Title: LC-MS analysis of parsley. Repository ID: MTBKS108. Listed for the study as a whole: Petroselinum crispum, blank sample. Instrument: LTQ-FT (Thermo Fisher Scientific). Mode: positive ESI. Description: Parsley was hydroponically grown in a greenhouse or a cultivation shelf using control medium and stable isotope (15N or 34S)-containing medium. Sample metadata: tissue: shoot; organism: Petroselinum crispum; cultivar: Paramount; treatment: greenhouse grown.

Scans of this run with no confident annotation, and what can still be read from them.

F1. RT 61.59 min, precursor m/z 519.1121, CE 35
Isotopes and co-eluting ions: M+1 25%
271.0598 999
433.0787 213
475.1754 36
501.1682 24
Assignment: Ion formula probably C24H23O13+. Estimated probability 0.72.
Structure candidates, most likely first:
Pelargonidin 3-O-(6-O-malonyl-glucoside), O=C(O)CC(=O)OCC1OC(Oc2cc3c(O)cc(O)cc3[o+]c2-c2ccc(O)cc2)C(O)C(O)C1O as [M]+, p=0.09
Malonylgenistin, O=C(O)CC(=O)OCC1OC(Oc2cc(O)c3c(=O)c(-c4ccc(O)cc4)coc3c2)C(O)C(O)C1O as [M+H]+, p=0.07
O=C(O)CC(=O)OCC1OC(Oc2cc(O)c3c(=O)cc(-c4ccc(O)cc4)oc3c2)C(O)C(O)C1O as [M+H]+, p=0.07
something else, p=0.77
Annotated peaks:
271.0598 = C15H11O5+

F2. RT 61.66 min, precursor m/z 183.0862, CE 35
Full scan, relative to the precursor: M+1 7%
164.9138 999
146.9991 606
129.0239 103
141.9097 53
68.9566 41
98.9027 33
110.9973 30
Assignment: Ion formula probably C6H15O6+. Some main peaks are unassigned, so the spectrum may be mixed.

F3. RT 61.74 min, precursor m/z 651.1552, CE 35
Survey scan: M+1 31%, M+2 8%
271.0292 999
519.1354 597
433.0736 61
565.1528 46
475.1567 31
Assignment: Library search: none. Tentative formulas, best first: C27H32NaO17+, score 0.12.

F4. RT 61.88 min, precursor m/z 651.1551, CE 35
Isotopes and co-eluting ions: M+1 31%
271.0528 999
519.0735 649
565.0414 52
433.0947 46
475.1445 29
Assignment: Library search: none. Tentative formulas, best first: C27H32NaO17+, score 0.11.

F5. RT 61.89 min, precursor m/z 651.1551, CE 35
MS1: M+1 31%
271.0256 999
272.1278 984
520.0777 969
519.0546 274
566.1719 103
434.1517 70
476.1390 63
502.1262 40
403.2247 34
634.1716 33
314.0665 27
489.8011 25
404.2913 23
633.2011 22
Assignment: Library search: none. Tentative formulas, best first: C21H37N2O17P2+, score 0.13.

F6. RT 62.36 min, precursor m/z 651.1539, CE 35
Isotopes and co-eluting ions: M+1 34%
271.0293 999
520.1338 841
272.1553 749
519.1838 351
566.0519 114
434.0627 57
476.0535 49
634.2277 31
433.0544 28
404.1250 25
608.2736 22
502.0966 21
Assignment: Composition C29H31O17+; not identified further. A better scan would help confirm this. Estimated probability 0.98.
Annotated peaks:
271.0293 = C7H11O11+
272.1553 = C21H20+•
566.0519 = C23H18O17+•

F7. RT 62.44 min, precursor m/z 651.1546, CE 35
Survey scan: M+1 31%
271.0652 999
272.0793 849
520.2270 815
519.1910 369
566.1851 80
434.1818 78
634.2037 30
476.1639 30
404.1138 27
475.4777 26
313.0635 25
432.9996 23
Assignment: Composition C29H31O17+; not identified further. A better scan would help confirm this. Some main peaks are unassigned, so the spectrum may be mixed.

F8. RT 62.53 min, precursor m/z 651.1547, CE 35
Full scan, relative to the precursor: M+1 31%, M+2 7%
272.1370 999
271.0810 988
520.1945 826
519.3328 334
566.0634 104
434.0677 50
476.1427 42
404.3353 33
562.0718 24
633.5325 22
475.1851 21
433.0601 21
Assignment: Composition C29H31O17+; not identified further. A better scan would help confirm this. Some main peaks are unassigned, so the spectrum may be mixed.

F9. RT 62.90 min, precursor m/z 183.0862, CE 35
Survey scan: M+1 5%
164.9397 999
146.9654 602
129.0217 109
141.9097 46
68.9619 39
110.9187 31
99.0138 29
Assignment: Ion formula probably C6H15O6+. Some main peaks are unassigned, so the spectrum may be mixed.

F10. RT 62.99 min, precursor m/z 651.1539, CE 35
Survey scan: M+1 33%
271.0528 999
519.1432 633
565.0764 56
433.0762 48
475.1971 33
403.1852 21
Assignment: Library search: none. Tentative formulas, best first: C37H26F3N2O4S+, score 0.25.

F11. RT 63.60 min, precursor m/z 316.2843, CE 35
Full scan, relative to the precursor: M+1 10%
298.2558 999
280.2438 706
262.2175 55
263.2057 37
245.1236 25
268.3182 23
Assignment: Ion formula probably C18H38NO3+. Some main peaks are unassigned, so the spectrum may be mixed.

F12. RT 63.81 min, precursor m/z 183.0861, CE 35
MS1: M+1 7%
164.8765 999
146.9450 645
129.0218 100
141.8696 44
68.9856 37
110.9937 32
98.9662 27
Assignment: Ion formula probably C6H15O6+. Some main peaks are unassigned, so the spectrum may be mixed.

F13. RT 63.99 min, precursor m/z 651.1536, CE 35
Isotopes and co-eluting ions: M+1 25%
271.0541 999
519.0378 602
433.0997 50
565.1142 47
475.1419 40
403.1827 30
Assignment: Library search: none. Tentative formulas, best first: C22H36O20P+, score 0.72. The first would be C22H35O20P as [M+H]+. Under C22H36O20P+: assigned ions: 565.1142 C18H30O18P+, 519.0378 C15H20O18P+, 433.0997 C17H21O13+.

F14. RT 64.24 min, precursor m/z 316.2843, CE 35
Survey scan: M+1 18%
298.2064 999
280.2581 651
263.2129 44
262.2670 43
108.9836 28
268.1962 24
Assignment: Ion formula probably C18H38NO3+. Some main peaks are unassigned, so the spectrum may be mixed.

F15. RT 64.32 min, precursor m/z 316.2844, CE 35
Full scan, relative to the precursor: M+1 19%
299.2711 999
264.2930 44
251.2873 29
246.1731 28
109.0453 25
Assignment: Ion formula probably C18H38NO3+. Some main peaks are unassigned, so the spectrum may be mixed.

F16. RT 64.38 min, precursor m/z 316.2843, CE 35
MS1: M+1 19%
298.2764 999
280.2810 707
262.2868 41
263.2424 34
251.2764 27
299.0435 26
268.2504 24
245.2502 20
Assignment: Ion formula probably C18H38NO3+. A better scan would help confirm this.

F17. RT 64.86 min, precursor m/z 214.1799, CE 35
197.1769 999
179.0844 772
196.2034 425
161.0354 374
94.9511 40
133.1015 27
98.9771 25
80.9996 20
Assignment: Ion formula probably C12H24NO2+. Some main peaks are unassigned, so the spectrum may be mixed.

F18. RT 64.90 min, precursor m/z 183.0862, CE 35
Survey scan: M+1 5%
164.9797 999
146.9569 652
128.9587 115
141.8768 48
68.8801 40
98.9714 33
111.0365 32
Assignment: Ion formula probably C6H15O6+. Some main peaks are unassigned, so the spectrum may be mixed.

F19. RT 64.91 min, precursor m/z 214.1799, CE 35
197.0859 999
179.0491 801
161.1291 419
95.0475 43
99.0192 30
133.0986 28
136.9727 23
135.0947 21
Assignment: Ion formula probably C12H24NO2+. A better scan would help confirm this. Some main peaks are unassigned, so the spectrum may be mixed.

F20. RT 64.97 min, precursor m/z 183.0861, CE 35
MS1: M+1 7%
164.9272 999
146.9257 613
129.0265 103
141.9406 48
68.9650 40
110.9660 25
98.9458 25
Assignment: Ion formula probably C6H15O6+. A better scan would help confirm this. Some main peaks are unassigned, so the spectrum may be mixed.

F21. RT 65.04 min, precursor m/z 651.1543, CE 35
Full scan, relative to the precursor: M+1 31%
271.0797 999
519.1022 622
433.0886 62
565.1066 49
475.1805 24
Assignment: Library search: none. Tentative formulas, best first: C40H25F2N2O3S+, score 0.23.

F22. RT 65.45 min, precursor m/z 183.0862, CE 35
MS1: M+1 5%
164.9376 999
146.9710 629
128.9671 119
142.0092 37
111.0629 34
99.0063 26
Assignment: Ion formula probably C6H15O6+. Some main peaks are unassigned, so the spectrum may be mixed.
